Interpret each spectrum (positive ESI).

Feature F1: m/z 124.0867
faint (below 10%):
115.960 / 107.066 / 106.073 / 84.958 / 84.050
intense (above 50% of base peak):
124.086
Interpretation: Ion formula probably C6H10N3+. RT = 326 s

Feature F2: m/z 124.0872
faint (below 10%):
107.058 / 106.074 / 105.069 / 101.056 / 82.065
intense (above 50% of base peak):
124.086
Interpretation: C6H10N3+; most likely C6H9N3 as [M+H]+. No structure assigned. RT = 316 s

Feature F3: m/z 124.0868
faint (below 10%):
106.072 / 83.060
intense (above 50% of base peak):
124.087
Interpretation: The ion is C6H10N3+. A better scan would help confirm this. RT = 352 s.
Assigned peaks: 83.060 C4H7N2+ loss of C2H3N | 124.087 C6H10N3+ (precursor)

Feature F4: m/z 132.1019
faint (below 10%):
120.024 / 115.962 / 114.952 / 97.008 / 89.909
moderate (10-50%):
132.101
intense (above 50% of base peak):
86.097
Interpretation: [M+H]+ of C6H13NO2; a weak lead is Leucine, CC(C)CC(N)C(=O)O or something close to it. Class: Carboxylic acids and derivatives. RT = 324 s.
Assigned peaks: 86.097 C5H12N+ loss of CH2O2 | 132.101 C6H14NO2+ (precursor)
Possible structures for C6H13NO2 [M+H]+ (probability): Leucine, CC(C)CC(N)C(=O)O: 52% | Isoleucine, CCC(C)C(N)C(=O)O: 7% | not listed: 41%

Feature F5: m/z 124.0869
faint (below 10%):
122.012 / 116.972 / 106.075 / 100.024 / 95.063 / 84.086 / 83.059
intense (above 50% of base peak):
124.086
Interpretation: Ion formula probably C6H10N3+. RT = 331 s

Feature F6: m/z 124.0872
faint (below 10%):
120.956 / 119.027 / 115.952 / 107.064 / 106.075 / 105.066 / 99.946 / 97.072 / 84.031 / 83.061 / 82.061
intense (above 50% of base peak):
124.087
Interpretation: The ion is C6H10N3+. RT = 341 s

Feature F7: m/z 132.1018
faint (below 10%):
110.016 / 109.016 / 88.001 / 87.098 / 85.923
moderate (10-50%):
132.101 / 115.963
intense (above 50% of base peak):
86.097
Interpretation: [M+H]+ of C6H13NO2; a weak lead is Leucine, CC(C)CC(N)C(=O)O or something close to it. Class: Carboxylic acids and derivatives. RT = 333 s.
Assigned peaks: 86.097 C5H12N+ loss of CH2O2 | 132.101 C6H14NO2+ (precursor)
Possible structures for C6H13NO2 [M+H]+ (probability): Leucine, CC(C)CC(N)C(=O)O: 52% | Isoleucine, CCC(C)C(N)C(=O)O: 7% | not listed: 41%

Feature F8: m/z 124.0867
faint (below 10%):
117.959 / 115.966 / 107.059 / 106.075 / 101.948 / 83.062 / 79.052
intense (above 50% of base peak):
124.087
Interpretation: The ion is C6H10N3+. A better scan would help confirm this. RT = 328 s

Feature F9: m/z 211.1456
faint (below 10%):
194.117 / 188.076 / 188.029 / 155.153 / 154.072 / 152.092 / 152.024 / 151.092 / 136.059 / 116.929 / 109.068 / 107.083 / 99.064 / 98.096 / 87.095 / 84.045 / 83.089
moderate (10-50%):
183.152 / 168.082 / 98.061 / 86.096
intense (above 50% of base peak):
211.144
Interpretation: The ion is C11H19N2O2+. A better scan would help confirm this. RT = 318 s

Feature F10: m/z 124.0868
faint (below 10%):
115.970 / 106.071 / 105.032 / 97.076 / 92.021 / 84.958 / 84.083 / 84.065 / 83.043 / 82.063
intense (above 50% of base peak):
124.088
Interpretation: The ion is C6H10N3+. A better scan would help confirm this. RT = 351 s

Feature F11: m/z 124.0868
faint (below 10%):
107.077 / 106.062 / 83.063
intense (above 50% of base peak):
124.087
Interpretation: Ion formula probably C6H10N3+. RT = 344 s

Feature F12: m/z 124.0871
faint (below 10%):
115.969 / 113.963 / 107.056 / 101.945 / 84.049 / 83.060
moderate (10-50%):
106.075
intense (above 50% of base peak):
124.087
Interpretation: The ion is C6H10N3+. A better scan would help confirm this. RT = 336 s

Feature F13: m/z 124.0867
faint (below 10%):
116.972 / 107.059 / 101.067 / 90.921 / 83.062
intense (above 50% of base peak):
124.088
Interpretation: Ion formula probably C6H10N3+. A better scan would help confirm this. RT = 322 s

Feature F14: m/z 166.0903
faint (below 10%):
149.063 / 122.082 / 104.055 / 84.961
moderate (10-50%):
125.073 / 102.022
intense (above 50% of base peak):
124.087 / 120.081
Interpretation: No formula scored well. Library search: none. RT = 323 s

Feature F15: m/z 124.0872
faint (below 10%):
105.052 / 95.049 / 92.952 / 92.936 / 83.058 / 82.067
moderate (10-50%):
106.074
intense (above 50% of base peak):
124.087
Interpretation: The ion is C6H10N3+. A better scan would help confirm this. RT = 339 s

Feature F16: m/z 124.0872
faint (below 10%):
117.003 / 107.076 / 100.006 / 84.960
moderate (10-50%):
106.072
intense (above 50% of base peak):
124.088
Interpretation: C6H10N3+; most likely C6H9N3 as [M+H]+. No structure assigned. RT = 324 s

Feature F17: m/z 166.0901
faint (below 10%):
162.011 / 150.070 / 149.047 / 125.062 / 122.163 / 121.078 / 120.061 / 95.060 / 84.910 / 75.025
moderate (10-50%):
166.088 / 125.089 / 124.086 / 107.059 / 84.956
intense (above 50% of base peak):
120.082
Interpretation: No formula scored well. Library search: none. RT = 323 s

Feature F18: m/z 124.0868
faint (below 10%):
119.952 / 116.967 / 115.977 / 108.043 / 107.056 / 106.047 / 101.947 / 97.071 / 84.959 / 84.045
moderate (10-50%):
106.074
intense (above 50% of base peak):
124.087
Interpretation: Ion formula probably C6H10N3+. RT = 323 s

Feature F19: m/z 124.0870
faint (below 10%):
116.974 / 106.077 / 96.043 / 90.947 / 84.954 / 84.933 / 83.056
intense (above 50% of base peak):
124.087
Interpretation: Ion formula probably C6H10N3+. A better scan would help confirm this. RT = 337 s

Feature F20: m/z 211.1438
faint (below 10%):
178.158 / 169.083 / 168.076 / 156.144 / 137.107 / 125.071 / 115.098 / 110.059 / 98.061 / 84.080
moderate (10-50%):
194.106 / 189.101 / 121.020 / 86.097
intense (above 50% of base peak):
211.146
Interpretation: Ion formula probably C11H19N2O2+. RT = 351 s

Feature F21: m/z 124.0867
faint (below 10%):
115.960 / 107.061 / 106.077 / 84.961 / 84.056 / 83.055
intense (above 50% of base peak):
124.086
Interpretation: C6H10N3+; most likely C6H9N3 as [M+H]+. No structure assigned. RT = 321 s

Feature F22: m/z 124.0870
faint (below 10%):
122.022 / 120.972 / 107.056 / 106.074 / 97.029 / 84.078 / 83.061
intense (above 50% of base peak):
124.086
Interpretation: The ion is C6H10N3+. RT = 348 s

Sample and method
Species: Escherichia coli
MS platform: maXis 4G
Preparation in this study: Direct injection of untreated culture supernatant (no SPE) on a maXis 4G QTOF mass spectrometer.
Method: direct injection, maXis 4G
Extract: untreated, no SPE
Setting: American Gut bloom isolates
Material: culture supernatant
Study: AMG Bloom Attack untreated supernatant
